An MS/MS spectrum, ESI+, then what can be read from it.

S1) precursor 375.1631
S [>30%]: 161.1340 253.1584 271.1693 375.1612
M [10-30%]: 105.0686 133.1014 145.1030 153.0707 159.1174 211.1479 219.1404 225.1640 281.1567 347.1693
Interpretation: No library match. No confident formula. Precursor loses CO to 347.1693. Low-mass fragments fit 159.1174 C12H15+, 153.0707 C12H9+, 133.1014 C10H13+. Retention 294 s.

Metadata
Organism or sample type: Homo sapiens
MS platform: maXis
Run details: clinical group: HIV+, Current MDD; material: blood plasma; mdd onset: After HIV
Study: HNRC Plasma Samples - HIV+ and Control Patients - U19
